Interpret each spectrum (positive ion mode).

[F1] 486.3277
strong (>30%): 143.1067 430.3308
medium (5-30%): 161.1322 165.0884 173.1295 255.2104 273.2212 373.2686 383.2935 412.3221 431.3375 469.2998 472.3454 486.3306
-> Tentative composition C22H48NO10+. Some main peaks are unassigned, so the spectrum may be mixed. Retention time: 4.2 min.

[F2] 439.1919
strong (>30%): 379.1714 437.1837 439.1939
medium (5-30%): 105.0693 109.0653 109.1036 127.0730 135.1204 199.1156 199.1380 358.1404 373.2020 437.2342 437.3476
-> Tentative composition C20H32NaO9+. This scan alone may not settle the call. Retention time: 4.3 min.

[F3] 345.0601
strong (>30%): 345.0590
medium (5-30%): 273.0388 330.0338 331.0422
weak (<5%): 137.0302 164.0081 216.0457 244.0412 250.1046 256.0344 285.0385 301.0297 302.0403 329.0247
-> Composition C17H13O8+; not identified further. This scan alone may not settle the call. Retention time: 4.2 min.

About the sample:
Organism: Homo sapiens
Acquired on: maXis impact HD
Study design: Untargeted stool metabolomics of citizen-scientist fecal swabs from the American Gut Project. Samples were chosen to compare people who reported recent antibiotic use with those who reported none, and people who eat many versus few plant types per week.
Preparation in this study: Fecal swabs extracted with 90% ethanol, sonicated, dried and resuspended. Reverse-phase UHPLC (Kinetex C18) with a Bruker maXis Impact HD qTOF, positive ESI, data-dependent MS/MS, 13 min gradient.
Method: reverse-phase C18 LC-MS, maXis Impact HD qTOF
Material: stool (fecal swab)
Extract: 90% ethanol-water
Dataset: American Gut Phase 1 - Metabolomics
Accession: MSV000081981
